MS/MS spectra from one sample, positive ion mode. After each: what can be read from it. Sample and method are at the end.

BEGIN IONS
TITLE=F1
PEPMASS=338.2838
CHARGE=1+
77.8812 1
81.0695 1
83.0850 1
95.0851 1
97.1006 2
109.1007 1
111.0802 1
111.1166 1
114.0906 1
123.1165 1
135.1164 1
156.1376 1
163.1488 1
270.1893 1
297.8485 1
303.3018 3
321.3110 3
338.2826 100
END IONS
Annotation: Small ions: 135.1164 C10H15+, 123.1165 C9H15+, 114.0906 C6H12NO+, 111.1166 C8H15+, 111.0802 C7H11O+, 109.1007 C8H13+, 97.1006 C7H13+, 95.0851 C7H11+, 83.0850 C6H11+, 81.0695 C6H9+. Formula: undetermined. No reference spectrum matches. tR 669 s.

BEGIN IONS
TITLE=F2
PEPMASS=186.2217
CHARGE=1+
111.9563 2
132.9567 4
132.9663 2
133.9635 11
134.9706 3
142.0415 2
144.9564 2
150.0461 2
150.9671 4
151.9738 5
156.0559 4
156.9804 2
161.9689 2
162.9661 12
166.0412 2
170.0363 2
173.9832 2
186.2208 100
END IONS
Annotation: Likely inorganic or metal-containing ion. Estimated probability 0.80. tR 837 s.

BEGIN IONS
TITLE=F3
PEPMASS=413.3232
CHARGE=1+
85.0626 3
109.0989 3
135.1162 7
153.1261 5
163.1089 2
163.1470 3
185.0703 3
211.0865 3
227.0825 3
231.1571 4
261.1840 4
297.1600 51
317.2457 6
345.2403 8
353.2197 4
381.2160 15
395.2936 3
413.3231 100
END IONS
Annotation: Ion formula C22H46NaO5+; adduct and structure open. This ion alone may not settle the call. tR 645 s.

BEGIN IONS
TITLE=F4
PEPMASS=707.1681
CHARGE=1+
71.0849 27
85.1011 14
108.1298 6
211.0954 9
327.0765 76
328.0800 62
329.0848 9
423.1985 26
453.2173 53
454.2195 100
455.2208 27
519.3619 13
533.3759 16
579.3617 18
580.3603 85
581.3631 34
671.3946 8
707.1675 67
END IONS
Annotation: Small ions: 85.1011 C6H13+, 71.0849 C5H11+. Formula: undetermined. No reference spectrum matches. tR 678 s.

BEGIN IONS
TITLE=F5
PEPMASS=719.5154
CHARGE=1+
71.0850 19 C5H11+
85.1007 16 C6H13+
327.0765 91 C18H16O4P+
453.2171 100 C27H34O4P+
467.2328 47 C28H36O4P+
579.3570 36 C36H52O4P+
593.3724 67 C37H54O4P+
719.5109 34 precursor
END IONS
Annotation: C46H72O4P+; most likely C46H71O4P as [M+H]+. No structure assigned. Estimated probability 0.73. tR 700 s.

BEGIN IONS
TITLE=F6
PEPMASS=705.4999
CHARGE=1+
57.0694 4
71.0850 18 C5H11+
85.1006 14 C6H13+
327.0766 65 C18H16O4P+
328.0797 15
453.2169 100 C27H34O4P+
454.2203 31
579.3569 59 C36H52O4P+
580.3602 29
END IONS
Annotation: C45H70O4P+; most likely C45H69O4P as [M+H]+. No structure assigned. Likely class: Organic phosphoric acids and derivatives. Estimated probability 0.72. tR 646 s.
Ranked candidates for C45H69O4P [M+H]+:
- tris(4-nonylphenyl) phosphate, CCCCCCCCCc1ccc(OP(=O)(Oc2ccc(CCCCCCCCC)cc2)Oc2ccc(CCCCCCCCC)cc2)cc1: 0.09
- tris(2-nonylphenyl) phosphate, CCCCCCCCCc1ccccc1OP(=O)(Oc1ccccc1CCCCCCCCC)Oc1ccccc1CCCCCCCCC: 0.08
- tris[2-(7-methyloctyl)phenyl] phosphate, CC(C)CCCCCCc1ccccc1OP(=O)(Oc1ccccc1CCCCCCC(C)C)Oc1ccccc1CCCCCCC(C)C: 0.04
- not listed: 0.79

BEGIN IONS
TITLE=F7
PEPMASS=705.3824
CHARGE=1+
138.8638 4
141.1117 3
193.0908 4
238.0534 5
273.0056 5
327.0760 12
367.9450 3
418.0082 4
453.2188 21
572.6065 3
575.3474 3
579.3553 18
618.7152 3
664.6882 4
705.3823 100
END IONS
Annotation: Ion formula probably C36H58NaO12+. This scan alone may not settle the call. tR 724 s.

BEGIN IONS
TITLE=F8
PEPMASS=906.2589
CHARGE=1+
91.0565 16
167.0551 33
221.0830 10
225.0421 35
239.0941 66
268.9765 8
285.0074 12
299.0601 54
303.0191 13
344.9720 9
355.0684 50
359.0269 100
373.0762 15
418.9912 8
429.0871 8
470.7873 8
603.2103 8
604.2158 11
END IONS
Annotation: Likely siloxane background ion. Estimated probability 0.95. tR 764 s.

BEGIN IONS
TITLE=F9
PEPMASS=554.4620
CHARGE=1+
57.0694 7 C4H9+
71.0850 17 C5H11+
73.0643 5 C4H9O+
85.1005 16 C6H13+
87.0433 4 C4H7O2+
89.0590 100
97.1004 6 C7H13+
107.0695 7 C4H11O3+
111.1160 5 C8H15+
117.0902 6 C6H13O2+
130.0857 7
133.0851 88
141.1626 3
177.1111 23
239.1474 4 C10H23O6+
283.1739 4 C12H27O7+
327.1987 5 C14H31O8+
END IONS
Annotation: Tentatively CCCCCCCCCCCCCCCOCCOCCOCCOCCOCCOCCOCCO or a related isomer (C29H60O8, [M+NH4]+). Likely class: Organooxygen compounds. Estimated probability 0.64. tR 655 s.
Ranked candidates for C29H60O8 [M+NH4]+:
- CCCCCCCCCCCCCCCOCCOCCOCCOCCOCCOCCOCCO: 0.64
- not listed: 0.36

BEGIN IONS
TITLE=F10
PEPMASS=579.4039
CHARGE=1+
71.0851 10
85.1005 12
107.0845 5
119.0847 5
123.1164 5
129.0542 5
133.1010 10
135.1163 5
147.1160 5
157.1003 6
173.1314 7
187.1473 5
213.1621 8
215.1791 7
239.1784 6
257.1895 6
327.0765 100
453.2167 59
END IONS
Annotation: Small ions: 173.1314 C13H17+, 157.1003 C12H13+, 147.1160 C11H15+, 133.1010 C10H13+, 129.0542 C6H9O3+, 85.1005 C6H13+, 71.0851 C5H11+. Formula: undetermined. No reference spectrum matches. tR 650 s.

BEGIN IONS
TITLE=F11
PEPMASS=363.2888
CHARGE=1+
89.0592 4
133.0850 3
191.1429 4
303.2669 25 C21H35O+ loss of C2H4O2
307.1276 6
331.2617 100 C22H35O2+ loss of CH4O
END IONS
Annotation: C23H39O3+; most likely C23H38O3 as [M+H]+. No structure assigned. Estimated probability 0.87. tR 647 s.

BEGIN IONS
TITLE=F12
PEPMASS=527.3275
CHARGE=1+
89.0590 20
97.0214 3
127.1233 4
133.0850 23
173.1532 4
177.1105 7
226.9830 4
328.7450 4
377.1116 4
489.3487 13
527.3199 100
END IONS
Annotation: Small ions: 173.1532 C10H21O2+, 133.0850 C6H13O3+, 89.0590 C4H9O2+. Commonly read as 133.0850 (polyethylene glycol unit), 89.0590 (polyethylene glycol unit), though other structures fit. Formula: undetermined. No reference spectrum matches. tR 676 s.

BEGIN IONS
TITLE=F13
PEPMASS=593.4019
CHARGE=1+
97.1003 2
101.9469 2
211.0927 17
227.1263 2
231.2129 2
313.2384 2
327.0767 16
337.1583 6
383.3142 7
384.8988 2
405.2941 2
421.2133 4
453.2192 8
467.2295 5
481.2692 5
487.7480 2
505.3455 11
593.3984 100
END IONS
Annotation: Ion formula C32H58NaO8+; adduct and structure open. This scan alone may not settle the call. tR 682 s.

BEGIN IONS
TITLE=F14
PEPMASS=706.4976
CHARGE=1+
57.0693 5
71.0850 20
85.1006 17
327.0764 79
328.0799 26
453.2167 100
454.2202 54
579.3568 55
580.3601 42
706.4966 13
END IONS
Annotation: Small ions: 85.1006 C6H13+, 71.0850 C5H11+. Formula: undetermined. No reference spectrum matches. tR 662 s.

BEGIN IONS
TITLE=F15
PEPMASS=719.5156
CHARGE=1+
57.0700 3
71.0850 15 C5H11+
85.1007 15 C6H13+
104.1068 4
327.0768 82 C18H16O4P+
453.2169 100 C27H34O4P+
467.2327 57 C28H36O4P+
579.3577 38 C36H52O4P+
593.3725 75 C37H54O4P+
719.5156 34 precursor
END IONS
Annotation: C46H72O4P+; most likely C46H71O4P as [M+H]+. No structure assigned. Estimated probability 0.73. tR 669 s.

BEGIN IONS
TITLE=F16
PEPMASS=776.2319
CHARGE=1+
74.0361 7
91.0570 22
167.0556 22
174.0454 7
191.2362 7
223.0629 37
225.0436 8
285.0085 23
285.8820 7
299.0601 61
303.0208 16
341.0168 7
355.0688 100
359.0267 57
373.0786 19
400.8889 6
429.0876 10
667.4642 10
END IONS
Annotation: Likely siloxane background ion. Estimated probability 0.95. tR 703 s.

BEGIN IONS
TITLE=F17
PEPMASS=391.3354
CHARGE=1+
69.0694 13 C5H9+
81.0694 12 C6H9+
83.0850 64 C6H11+
97.1006 7 C7H13+
109.1006 7 C8H13+
183.1159 11 C14H15+
199.1469 7 C15H19+
211.1467 7 C16H19+
213.1624 6 C16H21+
225.1632 6 C17H21+
251.1784 23 C19H23+
252.1856 13 C19H24+•
253.1939 12 C19H25+
293.2251 25 C22H29+ loss of C7H14
307.2405 11 C23H31+ loss of C6H12
331.2974 16
359.2928 64
391.3353 100 precursor
END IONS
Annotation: Ion formula C29H43+; adduct and structure open. Likely class: Steroids and steroid derivatives. Estimated probability 0.99. tR 665 s.
Ranked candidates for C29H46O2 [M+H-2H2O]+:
- CCC(C=CC(C)C1CC=C2C3=C(CCC21C)C1(C)CCC(O)CC1(O)CC3)C(C)C: 0.10
- not listed: 0.90

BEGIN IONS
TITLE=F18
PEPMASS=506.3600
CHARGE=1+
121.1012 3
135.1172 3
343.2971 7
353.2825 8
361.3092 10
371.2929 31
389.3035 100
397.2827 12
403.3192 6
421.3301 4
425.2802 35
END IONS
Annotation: Formula candidates: C26H53NO6P+ (85% of fragment height). Top candidate: [M+H]+ of C26H52NO6P. Under C26H53NO6P+: main product ions: 425.2802 C24H42O4P+, 403.3192 C26H43O3+, 389.3035 C25H41O3+, 371.2929 C25H39O2+, 361.3092 C24H41O2+, 353.2825 C25H37O+, 343.2971 C24H39O+. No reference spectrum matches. tR 667 s.

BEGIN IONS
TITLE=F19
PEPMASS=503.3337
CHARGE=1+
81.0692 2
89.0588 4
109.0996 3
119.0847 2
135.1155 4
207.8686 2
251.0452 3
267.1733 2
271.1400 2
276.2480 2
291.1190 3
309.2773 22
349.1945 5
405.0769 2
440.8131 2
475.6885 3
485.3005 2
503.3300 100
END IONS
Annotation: Ion formula probably C25H52KO7+. This ion alone may not settle the call. tR 653 s.

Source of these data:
Source given for the study: environmental samples
Mass spectrometer: LTQ Orbitrap Elite
Preparation in this study: Water extracted by PPL solid-phase extraction; aerosol collected on quartz fiber filters and extracted; LC-MS/MS in positive mode on LTQ Orbitrap Elite.
Site: Imperial Beach
Setting: pier ocean water
Method: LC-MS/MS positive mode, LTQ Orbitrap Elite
Latitude and longitude as deposited: 32.58 N, 117.14 W
Extract: PPL solid-phase extraction
Material: seawater or river water
Project: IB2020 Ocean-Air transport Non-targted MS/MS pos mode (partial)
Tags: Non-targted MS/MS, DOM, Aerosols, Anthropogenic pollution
